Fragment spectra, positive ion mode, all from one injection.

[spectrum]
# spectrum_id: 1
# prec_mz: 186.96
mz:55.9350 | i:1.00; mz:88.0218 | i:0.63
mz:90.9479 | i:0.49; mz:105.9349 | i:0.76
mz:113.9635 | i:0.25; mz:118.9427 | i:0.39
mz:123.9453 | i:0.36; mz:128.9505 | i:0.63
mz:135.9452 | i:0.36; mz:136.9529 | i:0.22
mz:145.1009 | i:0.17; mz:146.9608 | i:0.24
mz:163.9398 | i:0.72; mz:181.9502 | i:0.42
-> Likely inorganic or metal-containing ion. Elutes at 2.8 min.

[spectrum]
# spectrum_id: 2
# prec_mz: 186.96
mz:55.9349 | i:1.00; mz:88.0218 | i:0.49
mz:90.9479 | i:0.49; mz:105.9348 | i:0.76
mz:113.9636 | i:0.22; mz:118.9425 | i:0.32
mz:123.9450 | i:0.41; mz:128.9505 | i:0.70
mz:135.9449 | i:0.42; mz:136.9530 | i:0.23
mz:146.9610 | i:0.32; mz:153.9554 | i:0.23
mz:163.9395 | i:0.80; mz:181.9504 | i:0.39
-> Likely inorganic or metal-containing ion. Elutes at 2.9 min.

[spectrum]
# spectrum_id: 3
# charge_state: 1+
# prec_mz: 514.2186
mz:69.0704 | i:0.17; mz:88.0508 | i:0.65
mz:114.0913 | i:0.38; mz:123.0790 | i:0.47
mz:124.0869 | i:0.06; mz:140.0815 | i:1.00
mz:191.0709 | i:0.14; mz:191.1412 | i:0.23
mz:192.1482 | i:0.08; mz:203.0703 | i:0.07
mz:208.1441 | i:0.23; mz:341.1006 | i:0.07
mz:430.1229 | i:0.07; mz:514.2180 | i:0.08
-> By mass alone: 140.0815 C6H10N3O+, 124.0869 C6H10N3+, 114.0913 C6H12NO+, 69.0704 C5H9+. Elutes at 2.8 min.

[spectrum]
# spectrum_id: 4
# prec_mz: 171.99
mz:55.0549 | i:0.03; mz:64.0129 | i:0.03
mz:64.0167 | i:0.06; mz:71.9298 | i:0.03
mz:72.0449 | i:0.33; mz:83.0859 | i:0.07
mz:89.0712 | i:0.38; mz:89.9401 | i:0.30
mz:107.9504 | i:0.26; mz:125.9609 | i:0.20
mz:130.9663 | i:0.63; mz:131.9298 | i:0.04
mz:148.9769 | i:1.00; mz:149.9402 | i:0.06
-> Likely inorganic or metal-containing ion. Elutes at 2.8 min.

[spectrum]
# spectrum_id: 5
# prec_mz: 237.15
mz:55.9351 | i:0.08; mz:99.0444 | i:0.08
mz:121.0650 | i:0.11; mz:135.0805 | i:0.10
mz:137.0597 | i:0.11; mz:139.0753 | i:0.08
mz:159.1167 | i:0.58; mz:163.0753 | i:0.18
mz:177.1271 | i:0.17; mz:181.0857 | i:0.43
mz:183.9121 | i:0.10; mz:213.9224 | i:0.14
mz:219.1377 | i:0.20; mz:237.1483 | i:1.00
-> By mass alone: 159.1167 C12H15+, 135.0805 C9H11O+, 121.0650 C8H9O+, 99.0444 C5H7O2+. Elutes at 3.0 min.

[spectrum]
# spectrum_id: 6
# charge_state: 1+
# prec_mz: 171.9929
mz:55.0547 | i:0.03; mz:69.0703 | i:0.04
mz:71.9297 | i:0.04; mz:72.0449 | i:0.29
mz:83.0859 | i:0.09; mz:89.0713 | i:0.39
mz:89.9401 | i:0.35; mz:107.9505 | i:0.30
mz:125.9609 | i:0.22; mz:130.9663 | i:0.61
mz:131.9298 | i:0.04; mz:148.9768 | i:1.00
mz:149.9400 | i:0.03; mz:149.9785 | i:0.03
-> Likely inorganic or metal-containing ion. Elutes at 2.9 min.

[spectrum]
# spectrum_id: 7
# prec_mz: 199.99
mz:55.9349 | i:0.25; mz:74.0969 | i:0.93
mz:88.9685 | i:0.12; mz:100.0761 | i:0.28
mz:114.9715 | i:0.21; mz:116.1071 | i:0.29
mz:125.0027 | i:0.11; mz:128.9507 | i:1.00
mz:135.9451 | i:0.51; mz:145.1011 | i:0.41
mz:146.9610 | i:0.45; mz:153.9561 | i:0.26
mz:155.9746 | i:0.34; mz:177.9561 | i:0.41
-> Reads as iron adduct ion (FeC4H13O3Cl+). Elutes at 2.9 min.

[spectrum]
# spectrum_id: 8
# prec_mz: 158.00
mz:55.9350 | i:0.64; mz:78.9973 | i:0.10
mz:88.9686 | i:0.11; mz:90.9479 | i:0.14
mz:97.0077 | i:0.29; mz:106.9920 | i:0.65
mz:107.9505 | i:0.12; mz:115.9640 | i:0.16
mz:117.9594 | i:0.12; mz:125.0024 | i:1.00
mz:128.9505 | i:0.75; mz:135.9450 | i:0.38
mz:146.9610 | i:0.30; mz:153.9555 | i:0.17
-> Likely inorganic or metal-containing ion. Elutes at 2.8 min.

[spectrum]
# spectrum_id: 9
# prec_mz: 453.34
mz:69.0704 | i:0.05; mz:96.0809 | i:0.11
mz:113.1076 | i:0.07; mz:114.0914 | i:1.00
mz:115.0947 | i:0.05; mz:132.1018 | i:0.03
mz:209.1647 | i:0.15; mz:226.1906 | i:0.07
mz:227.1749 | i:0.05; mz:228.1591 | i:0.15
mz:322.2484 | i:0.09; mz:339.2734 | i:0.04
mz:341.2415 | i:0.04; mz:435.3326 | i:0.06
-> By mass alone: 114.0914 C6H12NO+, 113.1076 C6H13N2+, 96.0809 C6H10N+. Elutes at 2.8 min.

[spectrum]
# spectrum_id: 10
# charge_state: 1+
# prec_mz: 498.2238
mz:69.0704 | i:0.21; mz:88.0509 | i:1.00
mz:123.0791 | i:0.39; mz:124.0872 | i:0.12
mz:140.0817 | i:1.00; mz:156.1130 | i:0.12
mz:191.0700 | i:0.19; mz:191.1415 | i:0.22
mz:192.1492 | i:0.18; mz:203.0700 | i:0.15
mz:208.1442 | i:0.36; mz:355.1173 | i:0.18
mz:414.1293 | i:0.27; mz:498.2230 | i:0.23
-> By mass alone: 156.1130 C7H14N3O+, 140.0817 C6H10N3O+, 124.0872 C6H10N3+, 69.0704 C5H9+. Elutes at 3.0 min.

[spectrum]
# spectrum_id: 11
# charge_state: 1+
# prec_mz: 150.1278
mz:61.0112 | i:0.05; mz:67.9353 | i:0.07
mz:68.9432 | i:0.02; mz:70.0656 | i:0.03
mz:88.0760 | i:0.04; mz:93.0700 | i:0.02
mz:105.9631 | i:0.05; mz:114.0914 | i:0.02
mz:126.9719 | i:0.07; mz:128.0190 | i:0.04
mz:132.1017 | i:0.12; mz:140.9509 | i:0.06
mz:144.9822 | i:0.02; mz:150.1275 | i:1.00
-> By mass alone: 93.0700 C7H9+, 70.0656 C4H8N+. Often a marker: 70.0656 (proline immonium); isomers are possible. Elutes at 2.9 min.

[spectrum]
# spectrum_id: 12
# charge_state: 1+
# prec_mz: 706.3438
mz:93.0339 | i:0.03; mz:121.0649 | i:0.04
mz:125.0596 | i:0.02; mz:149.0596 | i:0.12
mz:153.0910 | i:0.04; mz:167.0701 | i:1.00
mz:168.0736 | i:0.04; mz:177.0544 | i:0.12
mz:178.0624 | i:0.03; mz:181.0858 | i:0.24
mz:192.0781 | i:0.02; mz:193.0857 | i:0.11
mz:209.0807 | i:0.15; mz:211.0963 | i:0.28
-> No annotation. Elutes at 3.0 min.

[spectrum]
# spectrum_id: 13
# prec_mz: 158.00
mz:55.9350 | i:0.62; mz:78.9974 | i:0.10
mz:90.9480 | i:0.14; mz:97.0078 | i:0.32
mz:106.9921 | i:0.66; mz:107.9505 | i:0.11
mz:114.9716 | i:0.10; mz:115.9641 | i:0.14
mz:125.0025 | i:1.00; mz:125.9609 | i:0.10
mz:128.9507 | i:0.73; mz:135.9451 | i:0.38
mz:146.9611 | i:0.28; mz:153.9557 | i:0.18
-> Likely inorganic or metal-containing ion. Elutes at 2.9 min.

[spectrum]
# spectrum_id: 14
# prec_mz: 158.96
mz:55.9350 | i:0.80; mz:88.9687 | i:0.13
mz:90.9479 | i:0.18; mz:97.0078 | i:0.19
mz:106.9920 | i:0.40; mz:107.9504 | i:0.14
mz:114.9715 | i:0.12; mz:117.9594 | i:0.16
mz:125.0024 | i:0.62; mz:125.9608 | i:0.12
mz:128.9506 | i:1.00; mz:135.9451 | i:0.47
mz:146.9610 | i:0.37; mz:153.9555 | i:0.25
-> Likely inorganic or metal-containing ion. Elutes at 2.8 min.

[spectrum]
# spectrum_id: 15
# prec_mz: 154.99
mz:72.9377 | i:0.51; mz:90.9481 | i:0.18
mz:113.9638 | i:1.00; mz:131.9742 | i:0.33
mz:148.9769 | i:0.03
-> Likely inorganic or metal-containing ion. Elutes at 3.0 min.

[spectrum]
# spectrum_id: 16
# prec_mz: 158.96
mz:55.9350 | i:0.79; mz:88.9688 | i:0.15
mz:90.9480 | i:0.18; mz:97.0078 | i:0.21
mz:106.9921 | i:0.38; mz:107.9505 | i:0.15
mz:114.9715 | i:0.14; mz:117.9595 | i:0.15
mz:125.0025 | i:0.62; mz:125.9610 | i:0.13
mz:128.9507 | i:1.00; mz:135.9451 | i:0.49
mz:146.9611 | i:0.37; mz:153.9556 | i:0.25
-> Likely inorganic or metal-containing ion. Elutes at 2.9 min.

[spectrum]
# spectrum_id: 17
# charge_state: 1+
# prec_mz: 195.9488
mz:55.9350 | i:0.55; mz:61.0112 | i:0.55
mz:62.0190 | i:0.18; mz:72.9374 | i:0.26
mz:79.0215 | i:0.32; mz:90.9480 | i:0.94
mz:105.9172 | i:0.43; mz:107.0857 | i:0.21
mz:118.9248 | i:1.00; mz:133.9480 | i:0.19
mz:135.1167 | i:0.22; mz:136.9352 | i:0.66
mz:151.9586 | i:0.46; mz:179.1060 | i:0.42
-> Reads as iron adduct ion (FeC4H4N4S+). Elutes at 2.8 min.

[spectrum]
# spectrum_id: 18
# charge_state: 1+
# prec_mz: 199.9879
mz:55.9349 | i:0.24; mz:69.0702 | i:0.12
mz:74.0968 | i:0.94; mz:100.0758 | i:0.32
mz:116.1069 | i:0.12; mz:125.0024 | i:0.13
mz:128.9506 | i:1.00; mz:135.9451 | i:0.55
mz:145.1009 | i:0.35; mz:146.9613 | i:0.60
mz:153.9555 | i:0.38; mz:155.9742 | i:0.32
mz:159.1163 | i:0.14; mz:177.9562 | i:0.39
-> Reads as iron adduct ion (FeC5H8N2O3+). Elutes at 2.8 min.

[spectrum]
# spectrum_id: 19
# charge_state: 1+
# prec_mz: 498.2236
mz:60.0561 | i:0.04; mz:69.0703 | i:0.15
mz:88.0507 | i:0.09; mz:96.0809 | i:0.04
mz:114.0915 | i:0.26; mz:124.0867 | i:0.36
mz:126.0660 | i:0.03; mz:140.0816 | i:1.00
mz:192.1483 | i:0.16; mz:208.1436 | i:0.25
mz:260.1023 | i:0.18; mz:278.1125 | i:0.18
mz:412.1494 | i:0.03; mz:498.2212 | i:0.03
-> By mass alone: 140.0816 C6H10N3O+, 124.0867 C6H10N3+, 114.0915 C6H12NO+, 69.0703 C5H9+. Elutes at 2.8 min.

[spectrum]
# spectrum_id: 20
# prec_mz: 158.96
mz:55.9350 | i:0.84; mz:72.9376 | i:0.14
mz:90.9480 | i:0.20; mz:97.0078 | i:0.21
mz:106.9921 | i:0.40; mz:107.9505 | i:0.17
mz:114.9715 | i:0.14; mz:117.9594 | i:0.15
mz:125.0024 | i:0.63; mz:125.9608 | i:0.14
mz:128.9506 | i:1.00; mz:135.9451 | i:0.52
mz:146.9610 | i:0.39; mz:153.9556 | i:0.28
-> Likely inorganic or metal-containing ion. Elutes at 2.8 min.

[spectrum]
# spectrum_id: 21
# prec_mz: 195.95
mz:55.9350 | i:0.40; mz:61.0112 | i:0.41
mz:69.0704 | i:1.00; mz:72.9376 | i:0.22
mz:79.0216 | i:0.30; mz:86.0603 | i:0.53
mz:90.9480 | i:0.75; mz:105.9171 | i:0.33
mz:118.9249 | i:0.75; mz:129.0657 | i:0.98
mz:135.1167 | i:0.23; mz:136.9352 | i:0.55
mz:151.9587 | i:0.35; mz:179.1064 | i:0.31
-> Reads as iron adduct ion (FeC4H4N4S+). Elutes at 2.8 min.

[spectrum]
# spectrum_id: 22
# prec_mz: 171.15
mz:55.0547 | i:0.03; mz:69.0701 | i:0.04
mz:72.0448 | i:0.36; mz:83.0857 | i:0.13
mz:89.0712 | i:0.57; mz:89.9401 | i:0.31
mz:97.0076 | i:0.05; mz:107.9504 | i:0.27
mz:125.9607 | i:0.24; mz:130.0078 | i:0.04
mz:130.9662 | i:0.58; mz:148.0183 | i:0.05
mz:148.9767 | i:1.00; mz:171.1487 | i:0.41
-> By mass alone: 89.0712 C3H9N2O+, 83.0857 C6H11+, 72.0448 C3H6NO+. Elutes at 2.8 min.

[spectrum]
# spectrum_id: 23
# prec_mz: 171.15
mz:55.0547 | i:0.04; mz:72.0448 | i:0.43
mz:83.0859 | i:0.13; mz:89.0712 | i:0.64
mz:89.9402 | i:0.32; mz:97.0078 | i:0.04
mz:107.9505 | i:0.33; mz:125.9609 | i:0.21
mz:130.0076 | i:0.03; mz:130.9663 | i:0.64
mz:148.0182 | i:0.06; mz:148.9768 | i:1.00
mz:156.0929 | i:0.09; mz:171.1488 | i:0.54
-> By mass alone: 89.0712 C3H9N2O+, 83.0859 C6H11+, 72.0448 C3H6NO+. Elutes at 2.8 min.

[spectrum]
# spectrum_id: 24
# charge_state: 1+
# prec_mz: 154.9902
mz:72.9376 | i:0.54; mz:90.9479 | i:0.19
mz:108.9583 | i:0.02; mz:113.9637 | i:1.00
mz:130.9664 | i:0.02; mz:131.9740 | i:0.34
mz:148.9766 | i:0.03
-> Likely inorganic or metal-containing ion. Elutes at 2.9 min.

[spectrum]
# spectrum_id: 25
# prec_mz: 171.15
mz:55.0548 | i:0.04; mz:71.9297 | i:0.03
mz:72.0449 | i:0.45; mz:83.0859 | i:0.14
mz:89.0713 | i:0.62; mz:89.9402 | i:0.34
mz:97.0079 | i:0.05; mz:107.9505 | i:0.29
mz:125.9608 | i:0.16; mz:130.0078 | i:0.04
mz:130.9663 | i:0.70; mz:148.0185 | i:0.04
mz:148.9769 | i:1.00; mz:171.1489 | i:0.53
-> By mass alone: 89.0713 C3H9N2O+, 83.0859 C6H11+, 72.0449 C3H6NO+. Elutes at 2.9 min.

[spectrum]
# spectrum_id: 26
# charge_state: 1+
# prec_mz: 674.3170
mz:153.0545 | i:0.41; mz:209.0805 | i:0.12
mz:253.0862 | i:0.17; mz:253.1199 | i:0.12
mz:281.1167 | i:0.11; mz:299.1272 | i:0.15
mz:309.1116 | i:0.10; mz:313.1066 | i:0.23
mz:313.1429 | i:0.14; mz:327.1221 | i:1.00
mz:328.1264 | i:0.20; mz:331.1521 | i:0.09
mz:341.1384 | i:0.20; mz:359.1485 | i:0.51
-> By mass alone: 153.0545 C8H9O3+. Elutes at 2.8 min.

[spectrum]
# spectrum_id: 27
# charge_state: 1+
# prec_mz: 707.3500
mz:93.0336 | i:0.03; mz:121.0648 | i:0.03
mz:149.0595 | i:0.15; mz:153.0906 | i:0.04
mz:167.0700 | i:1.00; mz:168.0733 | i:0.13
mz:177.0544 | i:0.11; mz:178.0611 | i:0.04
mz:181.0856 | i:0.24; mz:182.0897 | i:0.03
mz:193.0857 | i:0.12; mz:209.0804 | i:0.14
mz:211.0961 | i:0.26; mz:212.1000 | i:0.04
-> No annotation. Elutes at 3.0 min.

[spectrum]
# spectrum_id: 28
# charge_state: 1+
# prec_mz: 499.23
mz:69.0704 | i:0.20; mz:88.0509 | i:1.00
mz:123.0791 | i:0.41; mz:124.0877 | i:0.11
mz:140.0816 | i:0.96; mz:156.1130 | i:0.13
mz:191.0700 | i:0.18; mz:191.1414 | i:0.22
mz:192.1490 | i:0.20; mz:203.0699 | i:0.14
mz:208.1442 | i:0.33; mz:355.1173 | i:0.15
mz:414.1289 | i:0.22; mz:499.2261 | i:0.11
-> By mass alone: 156.1130 C7H14N3O+, 140.0816 C6H10N3O+, 69.0704 C5H9+. Elutes at 3.0 min.

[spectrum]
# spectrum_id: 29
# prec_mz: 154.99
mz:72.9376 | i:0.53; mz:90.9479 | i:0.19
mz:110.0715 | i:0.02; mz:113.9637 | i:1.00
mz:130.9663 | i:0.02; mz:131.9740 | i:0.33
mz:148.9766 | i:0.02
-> Likely inorganic or metal-containing ion. Elutes at 2.8 min.

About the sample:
Species: Euphorbiaceae
Acquired on: Q-Exactive Plus
Preparation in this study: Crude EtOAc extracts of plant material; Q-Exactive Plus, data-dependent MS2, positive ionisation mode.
Setting: New Caledonia
Method: Q-Exactive Plus, ddMS2, positive mode
Extract: ethyl acetate
Material: plant crude extract
Dataset: New Caledonian Euphorbiaceae part1
Tags: euphorbiaceae, new-caledonia
